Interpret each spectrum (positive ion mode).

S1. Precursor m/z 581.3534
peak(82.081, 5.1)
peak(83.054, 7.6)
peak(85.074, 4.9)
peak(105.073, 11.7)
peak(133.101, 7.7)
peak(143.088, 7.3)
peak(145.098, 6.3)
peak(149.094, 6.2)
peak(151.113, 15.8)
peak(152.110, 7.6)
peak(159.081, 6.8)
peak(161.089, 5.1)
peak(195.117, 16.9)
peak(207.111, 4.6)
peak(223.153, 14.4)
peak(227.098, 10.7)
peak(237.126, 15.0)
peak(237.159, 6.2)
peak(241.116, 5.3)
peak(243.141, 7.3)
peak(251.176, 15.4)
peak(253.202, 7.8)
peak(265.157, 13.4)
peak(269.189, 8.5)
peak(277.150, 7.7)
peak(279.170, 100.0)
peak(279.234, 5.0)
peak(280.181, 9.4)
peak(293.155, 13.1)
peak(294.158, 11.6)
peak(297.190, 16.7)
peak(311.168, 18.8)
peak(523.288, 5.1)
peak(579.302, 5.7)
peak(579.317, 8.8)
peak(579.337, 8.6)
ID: Ion formula probably C34H49N2O6+. This ion alone may not settle the call. (p = 0.75). Observed at 8.3 min.
Peak formulas, by exact mass: 293.155: C20H21O2+; 279.234: C18H31O2+; 279.170: C15H23N2O3+; 265.157: C19H21O+; 251.176: C14H23N2O2+; 241.116: C11H17N2O4+; 237.159: C13H21N2O2+; 237.126: C17H17O+; 223.153: C10H23O5+; 207.111: C11H15N2O2+; 195.117: C15H15+; 159.081: C11H11O+; 151.113: C10H15O+; 149.094: C10H13O+; 145.098: C6H13N2O2+; 133.101: C10H13+; 85.074: C4H9N2+

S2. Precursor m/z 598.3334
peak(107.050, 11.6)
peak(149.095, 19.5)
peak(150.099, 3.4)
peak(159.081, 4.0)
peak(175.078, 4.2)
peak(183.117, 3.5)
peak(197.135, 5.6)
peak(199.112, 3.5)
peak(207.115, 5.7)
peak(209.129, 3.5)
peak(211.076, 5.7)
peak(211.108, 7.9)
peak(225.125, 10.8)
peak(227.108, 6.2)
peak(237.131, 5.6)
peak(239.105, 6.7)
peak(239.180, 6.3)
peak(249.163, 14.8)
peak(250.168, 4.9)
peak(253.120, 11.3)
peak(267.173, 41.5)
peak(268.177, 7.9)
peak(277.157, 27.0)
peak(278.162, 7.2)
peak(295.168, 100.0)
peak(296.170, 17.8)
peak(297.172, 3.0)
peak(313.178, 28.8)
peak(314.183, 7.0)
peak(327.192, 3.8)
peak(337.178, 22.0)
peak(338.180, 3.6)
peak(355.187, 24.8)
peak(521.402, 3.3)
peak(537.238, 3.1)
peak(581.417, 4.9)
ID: Ion formula probably C34H48NO8+. (p = 0.59). Observed at 9.4 min.
Peak formulas, by exact mass: 355.187: C22H27O4+; 337.178: C22H25O3+; 313.178: C20H25O3+; 295.168: C20H23O2+; 277.157: C20H21O+; 267.173: C19H23O+; 253.120: C17H17O2+; 249.163: C19H21+; 239.180: C18H23+; 239.105: C16H15O2+; 237.131: C10H21O6+; 227.108: C15H15O2+; 225.125: C16H17O+; 211.076: C14H11O2+; 207.115: C16H15+; 159.081: C11H11O+; 149.095: C10H13O+; 107.050: C7H7O+

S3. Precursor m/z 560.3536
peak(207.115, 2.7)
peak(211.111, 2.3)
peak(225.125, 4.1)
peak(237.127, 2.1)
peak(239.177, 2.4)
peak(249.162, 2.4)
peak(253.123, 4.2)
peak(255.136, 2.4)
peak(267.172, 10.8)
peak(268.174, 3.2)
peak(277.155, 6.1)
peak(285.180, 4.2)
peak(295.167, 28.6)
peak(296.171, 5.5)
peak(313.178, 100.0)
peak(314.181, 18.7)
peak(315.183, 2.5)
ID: Ion formula probably C32H50NO7+. (p = 0.65). Observed at 9.0 min.
Peak formulas, by exact mass: 313.178: C20H25O3+; 295.167: C20H23O2+; 277.155: C20H21O+; 267.172: C19H23O+; 253.123: C17H17O2+; 225.125: C16H17O+

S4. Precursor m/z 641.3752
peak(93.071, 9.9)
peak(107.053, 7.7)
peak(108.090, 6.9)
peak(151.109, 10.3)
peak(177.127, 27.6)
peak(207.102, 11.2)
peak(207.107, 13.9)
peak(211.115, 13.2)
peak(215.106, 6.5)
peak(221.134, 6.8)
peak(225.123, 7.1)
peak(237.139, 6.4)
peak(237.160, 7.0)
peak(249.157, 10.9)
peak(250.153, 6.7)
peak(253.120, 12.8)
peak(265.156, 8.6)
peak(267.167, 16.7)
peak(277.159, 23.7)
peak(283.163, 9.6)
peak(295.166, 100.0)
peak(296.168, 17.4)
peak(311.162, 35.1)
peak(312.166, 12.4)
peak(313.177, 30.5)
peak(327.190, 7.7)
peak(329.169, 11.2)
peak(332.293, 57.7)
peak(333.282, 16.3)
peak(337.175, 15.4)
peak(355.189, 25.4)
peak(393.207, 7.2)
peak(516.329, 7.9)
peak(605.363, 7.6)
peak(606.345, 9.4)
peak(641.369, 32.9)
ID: Ion formula probably C36H53N2O8+. This ion alone may not settle the call. (p = 0.73). Observed at 9.8 min.
Peak formulas, by exact mass: 606.345: C36H48NO7+ (loss of H2O + NH3); 605.363: C36H49N2O6+ (loss of 2 H2O); 516.329: C30H46NO6+; 393.207: C25H29O4+; 337.175: C17H25N2O5+; 332.293: C22H38NO+; 329.169: C15H25N2O6+; 327.190: C16H27N2O5+; 283.163: C14H23N2O4+; 277.159: C20H21O+; 237.160: C13H21N2O2+; 237.139: C16H17N2+; 225.123: C11H17N2O3+; 221.134: C17H17+; 215.106: C14H15O2+; 207.102: C12H15O3+; 177.127: C12H17O+; 151.109: C5H15N2O3+; 93.071: C7H9+

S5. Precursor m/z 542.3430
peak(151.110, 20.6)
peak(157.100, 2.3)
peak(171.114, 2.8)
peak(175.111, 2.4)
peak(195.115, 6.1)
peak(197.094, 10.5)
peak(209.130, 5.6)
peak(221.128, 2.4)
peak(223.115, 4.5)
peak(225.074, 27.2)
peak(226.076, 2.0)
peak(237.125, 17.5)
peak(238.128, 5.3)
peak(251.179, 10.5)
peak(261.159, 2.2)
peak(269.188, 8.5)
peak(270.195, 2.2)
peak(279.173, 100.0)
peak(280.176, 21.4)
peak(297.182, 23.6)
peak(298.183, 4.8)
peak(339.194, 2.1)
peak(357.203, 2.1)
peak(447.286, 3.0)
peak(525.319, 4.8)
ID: Ion C32H48NO6+, likely [M+NH4]+ of C32H44O6; structure open. A better scan would help confirm this. (p = 0.72). Observed at 9.1 min.
Peak formulas, by exact mass: 525.319: C32H45O6+ (loss of NH3); 297.182: C20H25O2+; 279.173: C20H23O+; 269.188: C19H25O+; 251.179: C19H23+; 237.125: C17H17O+; 225.074: C11H13O5+; 223.115: C9H19O6+; 209.130: C16H17+; 197.094: C14H13O+; 195.115: C15H15+; 151.110: C10H15O+

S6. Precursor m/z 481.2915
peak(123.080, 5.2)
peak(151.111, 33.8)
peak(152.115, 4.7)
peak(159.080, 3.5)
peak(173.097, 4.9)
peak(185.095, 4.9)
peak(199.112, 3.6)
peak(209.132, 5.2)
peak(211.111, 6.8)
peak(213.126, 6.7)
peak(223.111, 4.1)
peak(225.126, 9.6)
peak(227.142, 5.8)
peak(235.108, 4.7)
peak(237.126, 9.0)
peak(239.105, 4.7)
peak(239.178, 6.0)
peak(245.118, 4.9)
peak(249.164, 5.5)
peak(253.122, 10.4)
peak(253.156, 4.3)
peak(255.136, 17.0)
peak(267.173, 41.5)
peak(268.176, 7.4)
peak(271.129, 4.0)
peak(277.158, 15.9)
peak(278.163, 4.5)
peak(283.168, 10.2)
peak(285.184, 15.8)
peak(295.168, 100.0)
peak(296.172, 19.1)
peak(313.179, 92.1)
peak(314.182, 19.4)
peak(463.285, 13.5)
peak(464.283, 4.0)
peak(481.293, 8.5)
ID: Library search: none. Ranked ion formulas (unconfirmed): C23H46O8P+ (score 0.75, explains 97%). The first would be C23H45O8P as [M+H]+. Assuming C23H46O8P+: peaks explained: 463.285 C23H44O7P+, 313.179 C13H30O6P+, 295.168 C13H28O5P+, 285.184 C12H30O5P+, 283.168 C12H28O5P+, 277.158 C13H26O4P+, 267.173 C12H28O4P+, 249.164 C19H21+, 245.118 C15H17O3+, 235.108 C10H20O4P+, 173.097 C12H13O+, 151.111 C10H15O+, 123.080 C8H11O+. Observed at 8.5 min.

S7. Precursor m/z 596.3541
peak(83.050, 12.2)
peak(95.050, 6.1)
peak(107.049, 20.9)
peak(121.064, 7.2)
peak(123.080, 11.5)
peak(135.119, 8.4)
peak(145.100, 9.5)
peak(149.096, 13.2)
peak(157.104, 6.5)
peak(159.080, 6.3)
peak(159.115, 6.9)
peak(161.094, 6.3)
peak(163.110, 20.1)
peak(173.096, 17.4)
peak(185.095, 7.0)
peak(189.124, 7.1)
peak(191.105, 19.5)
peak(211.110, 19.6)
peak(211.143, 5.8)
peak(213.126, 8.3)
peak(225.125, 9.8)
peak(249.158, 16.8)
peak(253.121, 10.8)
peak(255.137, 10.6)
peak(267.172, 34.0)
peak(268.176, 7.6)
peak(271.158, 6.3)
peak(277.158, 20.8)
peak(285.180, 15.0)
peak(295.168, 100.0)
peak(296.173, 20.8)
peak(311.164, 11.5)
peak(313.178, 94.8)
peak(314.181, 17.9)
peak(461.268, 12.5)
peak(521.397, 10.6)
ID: Ion formula probably C35H50NO7+. (p = 0.75). Observed at 9.6 min.
Peak formulas, by exact mass: 461.268: C30H37O4+; 313.178: C20H25O3+; 311.164: C20H23O3+; 295.168: C20H23O2+; 277.158: C20H21O+; 267.172: C19H23O+; 255.137: C17H19O2+; 253.121: C17H17O2+; 225.125: C16H17O+; 213.126: C15H17O+; 211.110: C15H15O+; 191.105: C12H15O2+; 185.095: C13H13O+; 173.096: C12H13O+; 163.110: C11H15O+; 159.115: C12H15+; 159.080: C11H11O+; 149.096: C10H13O+; 145.100: C11H13+; 123.080: C8H11O+; 121.064: C8H9O+; 107.049: C7H7O+; 95.050: C6H7O+; 83.050: C5H7O+

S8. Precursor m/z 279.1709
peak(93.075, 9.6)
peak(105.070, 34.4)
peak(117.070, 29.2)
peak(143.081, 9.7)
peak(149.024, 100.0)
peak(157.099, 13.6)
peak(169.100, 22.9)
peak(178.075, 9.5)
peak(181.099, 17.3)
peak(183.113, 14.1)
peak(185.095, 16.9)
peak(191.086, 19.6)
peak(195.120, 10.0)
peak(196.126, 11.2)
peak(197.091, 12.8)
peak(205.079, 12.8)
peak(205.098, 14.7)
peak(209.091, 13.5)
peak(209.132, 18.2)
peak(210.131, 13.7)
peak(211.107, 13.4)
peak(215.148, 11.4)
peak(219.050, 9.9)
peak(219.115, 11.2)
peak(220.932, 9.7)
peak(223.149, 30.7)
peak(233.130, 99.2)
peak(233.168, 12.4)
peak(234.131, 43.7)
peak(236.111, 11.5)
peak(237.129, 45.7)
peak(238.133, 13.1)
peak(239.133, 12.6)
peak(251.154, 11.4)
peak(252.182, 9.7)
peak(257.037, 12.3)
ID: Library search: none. No confident formula. Neutral losses: C2H6O to 233.130, C5H8 to 211.107. Observed at 8.3 min.

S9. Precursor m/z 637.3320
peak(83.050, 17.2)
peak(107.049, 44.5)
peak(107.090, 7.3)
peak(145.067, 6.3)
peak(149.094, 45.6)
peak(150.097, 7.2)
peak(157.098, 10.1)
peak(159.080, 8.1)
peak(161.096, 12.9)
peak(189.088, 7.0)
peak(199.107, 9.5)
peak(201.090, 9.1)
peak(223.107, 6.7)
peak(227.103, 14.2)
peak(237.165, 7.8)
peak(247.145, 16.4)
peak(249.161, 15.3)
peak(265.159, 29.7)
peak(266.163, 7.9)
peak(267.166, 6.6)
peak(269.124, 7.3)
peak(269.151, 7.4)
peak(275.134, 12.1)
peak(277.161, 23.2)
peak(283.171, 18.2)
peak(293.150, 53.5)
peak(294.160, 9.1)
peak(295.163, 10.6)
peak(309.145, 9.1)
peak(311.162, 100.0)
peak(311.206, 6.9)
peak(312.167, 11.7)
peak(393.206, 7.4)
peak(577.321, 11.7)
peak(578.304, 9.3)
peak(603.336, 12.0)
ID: Ion formula probably C37H49O9+. This ion alone may not settle the call. (p = 0.71). Observed at 9.1 min.
Peak formulas, by exact mass: 577.321: C35H45O7+ (loss of C2H4O2); 393.206: C25H29O4+; 311.206: C14H31O7+; 311.162: C20H23O3+; 309.145: C20H21O3+; 293.150: C20H21O2+; 283.171: C19H23O2+; 269.151: C18H21O2+; 269.124: C10H21O8+; 265.159: C19H21O+; 249.161: C19H21+; 247.145: C19H19+; 237.165: C18H21+; 201.090: C13H13O2+; 161.096: C11H13O+; 159.080: C11H11O+; 149.094: C10H13O+; 107.049: C7H7O+; 83.050: C5H7O+

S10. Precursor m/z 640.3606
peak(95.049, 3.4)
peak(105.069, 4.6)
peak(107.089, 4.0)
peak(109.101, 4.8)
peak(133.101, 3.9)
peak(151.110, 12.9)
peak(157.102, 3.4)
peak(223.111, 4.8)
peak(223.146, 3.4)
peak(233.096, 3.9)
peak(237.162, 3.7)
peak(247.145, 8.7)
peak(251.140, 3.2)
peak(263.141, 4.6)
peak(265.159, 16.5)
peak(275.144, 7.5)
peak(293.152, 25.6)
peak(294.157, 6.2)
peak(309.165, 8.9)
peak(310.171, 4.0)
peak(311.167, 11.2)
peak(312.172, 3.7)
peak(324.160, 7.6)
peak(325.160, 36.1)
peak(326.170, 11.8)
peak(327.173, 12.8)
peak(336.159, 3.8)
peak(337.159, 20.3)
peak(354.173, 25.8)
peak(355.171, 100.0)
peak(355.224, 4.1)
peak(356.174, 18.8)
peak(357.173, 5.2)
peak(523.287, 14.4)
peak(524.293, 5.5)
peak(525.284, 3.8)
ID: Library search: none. Ranked ion formulas (unconfirmed): C33H55NO9P+ (score 0.15, explains 100%). Observed at 8.2 min.

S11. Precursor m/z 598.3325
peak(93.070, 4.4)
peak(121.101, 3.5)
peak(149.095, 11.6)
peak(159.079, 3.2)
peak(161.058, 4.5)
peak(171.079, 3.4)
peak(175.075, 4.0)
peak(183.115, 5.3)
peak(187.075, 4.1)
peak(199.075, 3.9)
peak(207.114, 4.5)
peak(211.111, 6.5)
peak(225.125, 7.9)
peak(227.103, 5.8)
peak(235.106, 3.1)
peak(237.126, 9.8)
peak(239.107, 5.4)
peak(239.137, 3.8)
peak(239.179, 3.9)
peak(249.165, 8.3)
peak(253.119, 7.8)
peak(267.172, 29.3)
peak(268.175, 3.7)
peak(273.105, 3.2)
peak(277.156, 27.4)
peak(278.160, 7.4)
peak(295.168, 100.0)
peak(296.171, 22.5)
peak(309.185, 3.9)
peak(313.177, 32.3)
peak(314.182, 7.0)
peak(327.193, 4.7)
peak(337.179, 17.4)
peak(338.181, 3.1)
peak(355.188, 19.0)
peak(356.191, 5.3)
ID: Ion formula probably C34H48NO8+. (p = 0.59). Observed at 8.7 min.
Peak formulas, by exact mass: 355.188: C22H27O4+; 337.179: C22H25O3+; 327.193: C21H27O3+; 313.177: C20H25O3+; 295.168: C20H23O2+; 277.156: C20H21O+; 267.172: C19H23O+; 253.119: C17H17O2+; 249.165: C19H21+; 239.107: C16H15O2+; 237.126: C17H17O+; 225.125: C16H17O+; 211.111: C15H15O+; 187.075: C12H11O2+; 183.115: C14H15+; 161.058: C10H9O2+; 149.095: C10H13O+; 93.070: C7H9+

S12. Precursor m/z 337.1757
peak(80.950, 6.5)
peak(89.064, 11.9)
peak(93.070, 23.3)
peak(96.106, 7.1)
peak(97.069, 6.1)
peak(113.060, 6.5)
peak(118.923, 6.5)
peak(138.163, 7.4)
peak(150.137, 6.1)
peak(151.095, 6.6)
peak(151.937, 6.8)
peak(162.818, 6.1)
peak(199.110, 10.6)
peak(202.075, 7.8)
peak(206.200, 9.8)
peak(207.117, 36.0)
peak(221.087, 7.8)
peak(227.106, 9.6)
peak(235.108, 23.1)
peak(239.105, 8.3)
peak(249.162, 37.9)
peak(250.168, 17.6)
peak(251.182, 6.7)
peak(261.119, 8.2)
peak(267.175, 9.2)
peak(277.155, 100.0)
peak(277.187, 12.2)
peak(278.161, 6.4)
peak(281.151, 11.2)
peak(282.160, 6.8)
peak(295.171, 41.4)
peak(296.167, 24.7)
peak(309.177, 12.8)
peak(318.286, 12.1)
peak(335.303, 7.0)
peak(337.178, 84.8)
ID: Ion formula probably C20H26NaO3+. This ion alone may not settle the call. (p = 0.81). Observed at 9.0 min.
Peak formulas, by exact mass: 337.178: C20H26NaO3+ precursor; 295.171: C20H23O2+ (loss of H3NaO); 277.155: C18H22NaO+ (loss of C2H4O2); 267.175: C19H23O+ (loss of CH3NaO2); 235.108: C15H16NaO+; 207.117: C16H15+; 113.060: C6H9O2+; 93.070: C7H9+

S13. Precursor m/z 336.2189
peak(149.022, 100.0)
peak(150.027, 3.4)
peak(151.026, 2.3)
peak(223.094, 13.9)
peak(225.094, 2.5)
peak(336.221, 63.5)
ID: Ion formula probably C19H30NO4+. Likely class: Benzene and substituted derivatives. (p = 0.73). Observed at 8.6 min.
Peak formulas, by exact mass: 223.094: C12H15O4+; 149.022: C8H5O3+

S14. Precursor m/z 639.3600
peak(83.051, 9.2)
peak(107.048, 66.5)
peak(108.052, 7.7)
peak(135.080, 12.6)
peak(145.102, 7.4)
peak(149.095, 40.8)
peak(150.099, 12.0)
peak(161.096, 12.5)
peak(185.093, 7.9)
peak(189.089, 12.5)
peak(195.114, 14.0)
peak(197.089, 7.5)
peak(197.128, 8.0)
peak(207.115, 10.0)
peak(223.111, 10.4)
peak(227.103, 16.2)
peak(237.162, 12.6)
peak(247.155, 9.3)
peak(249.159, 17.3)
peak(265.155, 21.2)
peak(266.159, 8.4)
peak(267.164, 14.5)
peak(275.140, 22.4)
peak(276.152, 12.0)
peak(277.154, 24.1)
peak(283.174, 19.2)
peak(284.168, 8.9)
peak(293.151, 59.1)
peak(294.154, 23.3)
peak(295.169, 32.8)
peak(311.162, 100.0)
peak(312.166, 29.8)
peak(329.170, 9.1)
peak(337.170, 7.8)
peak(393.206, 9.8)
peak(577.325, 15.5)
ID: Ion formula probably C36H51N2O8+. This ion alone may not settle the call. (p = 0.73). Observed at 9.1 min.
Peak formulas, by exact mass: 577.325: C34H45N2O6+ (loss of C2H6O2); 337.170: C24H21N2+; 295.169: C20H23O2+; 284.168: C11H26NO7+; 283.174: C12H27O7+; 277.154: C15H21N2O3+; 265.155: C14H21N2O3+; 249.159: C14H21N2O2+; 247.155: C12H23O5+; 227.103: C10H15N2O4+; 223.111: C16H15O+; 207.115: C16H15+; 197.128: C10H17N2O2+; 185.093: C8H13N2O3+; 161.096: C11H13O+; 149.095: C10H13O+; 145.102: C11H13+; 135.080: C9H11O+; 107.048: C7H7O+; 83.051: C5H7O+

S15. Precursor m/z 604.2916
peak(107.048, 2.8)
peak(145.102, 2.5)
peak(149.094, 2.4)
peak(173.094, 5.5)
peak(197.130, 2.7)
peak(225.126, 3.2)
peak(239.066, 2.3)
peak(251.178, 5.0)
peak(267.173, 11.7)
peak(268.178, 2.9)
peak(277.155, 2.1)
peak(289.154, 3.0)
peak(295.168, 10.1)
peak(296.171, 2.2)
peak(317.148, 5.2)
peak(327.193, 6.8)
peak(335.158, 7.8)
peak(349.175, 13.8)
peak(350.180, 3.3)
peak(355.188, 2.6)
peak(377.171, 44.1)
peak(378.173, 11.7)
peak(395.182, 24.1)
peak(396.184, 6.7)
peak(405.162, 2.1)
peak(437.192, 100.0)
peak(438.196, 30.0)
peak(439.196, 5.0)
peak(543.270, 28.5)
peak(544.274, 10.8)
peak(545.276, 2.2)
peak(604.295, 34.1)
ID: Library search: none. Ranked ion formulas (unconfirmed): C35H42NO8+ (score 0.11, explains 100%). Observed at 8.9 min.

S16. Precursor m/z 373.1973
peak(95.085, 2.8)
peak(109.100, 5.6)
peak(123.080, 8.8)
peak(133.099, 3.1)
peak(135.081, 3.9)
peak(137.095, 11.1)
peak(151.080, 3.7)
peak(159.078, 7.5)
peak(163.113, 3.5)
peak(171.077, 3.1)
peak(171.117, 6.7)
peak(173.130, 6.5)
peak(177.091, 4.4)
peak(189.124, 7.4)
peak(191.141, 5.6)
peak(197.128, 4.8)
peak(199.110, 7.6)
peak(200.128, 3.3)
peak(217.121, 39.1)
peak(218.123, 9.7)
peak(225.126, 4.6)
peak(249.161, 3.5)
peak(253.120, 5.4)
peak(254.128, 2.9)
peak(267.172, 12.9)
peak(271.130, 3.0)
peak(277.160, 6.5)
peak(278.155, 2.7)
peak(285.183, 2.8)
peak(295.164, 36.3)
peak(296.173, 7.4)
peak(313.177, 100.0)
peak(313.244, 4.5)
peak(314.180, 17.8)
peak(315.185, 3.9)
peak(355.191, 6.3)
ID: Ion formula probably C22H29O5+. (p = 0.55). Observed at 9.6 min.
Peak formulas, by exact mass: 355.191: C22H27O4+ (loss of H2O); 313.177: C20H25O3+ (loss of C2H4O2); 277.160: C20H21O+ (loss of C2H8O4); 267.172: C19H23O+; 253.120: C17H17O2+; 225.126: C16H17O+; 217.121: C14H17O2+; 199.110: C14H15O+; 191.141: C13H19O+; 177.091: C11H13O2+; 173.130: C13H17+; 171.117: C13H15+; 137.095: C9H13O+; 123.080: C8H11O+; 109.100: C8H13+

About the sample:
Source given for the study: eudicotyledons
Instrument: Maxis II q-TOF
Preparation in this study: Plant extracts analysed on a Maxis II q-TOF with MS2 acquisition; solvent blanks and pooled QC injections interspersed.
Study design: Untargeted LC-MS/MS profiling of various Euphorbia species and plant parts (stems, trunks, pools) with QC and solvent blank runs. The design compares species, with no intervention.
Project: Various plant parts
